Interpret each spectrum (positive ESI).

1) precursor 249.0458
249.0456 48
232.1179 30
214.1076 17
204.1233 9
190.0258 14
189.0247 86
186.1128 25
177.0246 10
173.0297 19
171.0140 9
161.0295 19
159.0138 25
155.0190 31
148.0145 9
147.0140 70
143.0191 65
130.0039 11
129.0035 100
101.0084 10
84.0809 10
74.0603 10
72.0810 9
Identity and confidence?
Mass differences fit C2H4O2 to 189.0247. It comes off at 15 s.

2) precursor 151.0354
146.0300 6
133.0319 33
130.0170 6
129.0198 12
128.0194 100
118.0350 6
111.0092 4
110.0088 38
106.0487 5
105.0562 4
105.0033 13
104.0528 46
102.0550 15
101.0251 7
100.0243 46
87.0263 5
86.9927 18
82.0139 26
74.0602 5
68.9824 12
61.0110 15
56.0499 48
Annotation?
Probably not a sample metabolite as such: magnesium adduct ion, MgC5H7N2O2+. A better scan would help confirm this. Estimated probability 0.77. It comes off at 16 s.

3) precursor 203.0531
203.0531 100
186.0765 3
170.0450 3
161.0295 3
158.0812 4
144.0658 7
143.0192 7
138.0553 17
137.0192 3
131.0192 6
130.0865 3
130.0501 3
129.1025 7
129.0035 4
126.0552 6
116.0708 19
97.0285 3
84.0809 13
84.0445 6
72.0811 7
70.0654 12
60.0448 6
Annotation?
Low-mass fragments fit 138.0553 C7H8NO2+, 130.0501 C5H8NO3+, 126.0552 C6H8NO2+, 84.0445 C4H6NO+, 60.0448 C2H6NO+. Possible markers: 84.0445 (glutamate or glutamine fragment). It comes off at 16 s.

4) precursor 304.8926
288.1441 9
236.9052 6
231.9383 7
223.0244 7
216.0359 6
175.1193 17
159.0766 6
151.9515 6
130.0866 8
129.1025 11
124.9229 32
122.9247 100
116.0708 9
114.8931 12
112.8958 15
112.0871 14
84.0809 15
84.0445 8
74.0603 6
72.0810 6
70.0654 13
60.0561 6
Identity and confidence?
Reads as inorganic or metal-containing ion. A better scan would help confirm this. Estimated probability 0.78. It comes off at 14 s.

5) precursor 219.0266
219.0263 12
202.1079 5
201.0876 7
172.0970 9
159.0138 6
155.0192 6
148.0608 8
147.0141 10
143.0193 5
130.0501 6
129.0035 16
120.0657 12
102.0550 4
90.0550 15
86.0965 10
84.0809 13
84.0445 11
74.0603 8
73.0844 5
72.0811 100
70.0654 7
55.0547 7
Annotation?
Low-mass fragments fit 130.0501 C5H8NO3+, 90.0550 C3H8NO2+, 84.0445 C4H6NO+, 74.0603 C3H8NO+, 70.0654 C4H8N+. It comes off at 15 s.

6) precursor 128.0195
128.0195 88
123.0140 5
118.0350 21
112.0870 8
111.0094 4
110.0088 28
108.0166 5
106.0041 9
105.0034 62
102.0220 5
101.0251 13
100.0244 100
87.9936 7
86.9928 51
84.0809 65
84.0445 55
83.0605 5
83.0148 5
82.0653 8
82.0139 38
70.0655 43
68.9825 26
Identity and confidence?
Probably not a sample metabolite as such: magnesium adduct ion, MgC3H6NO3+. Estimated probability 0.79. It comes off at 15 s.

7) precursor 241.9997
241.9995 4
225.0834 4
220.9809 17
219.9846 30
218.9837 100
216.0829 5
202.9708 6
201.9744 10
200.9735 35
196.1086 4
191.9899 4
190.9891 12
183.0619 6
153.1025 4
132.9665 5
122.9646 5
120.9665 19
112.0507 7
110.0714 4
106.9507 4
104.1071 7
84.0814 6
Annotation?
Reads as inorganic or metal-containing ion. Estimated probability 0.80. It comes off at 14 s.

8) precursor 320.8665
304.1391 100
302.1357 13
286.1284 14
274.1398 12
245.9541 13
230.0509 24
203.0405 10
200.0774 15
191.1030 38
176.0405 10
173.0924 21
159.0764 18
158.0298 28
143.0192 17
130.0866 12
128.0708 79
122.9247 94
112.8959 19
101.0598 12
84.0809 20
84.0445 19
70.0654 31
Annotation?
Low-mass fragments fit 101.0598 C5H9O2+, 84.0809 C5H10N+, 84.0445 C4H6NO+, 70.0654 C4H8N+. Possible markers: 84.0809 (lysine or pipecolate immonium), 84.0445 (glutamate or glutamine fragment), 70.0654 (proline immonium). It comes off at 15 s.

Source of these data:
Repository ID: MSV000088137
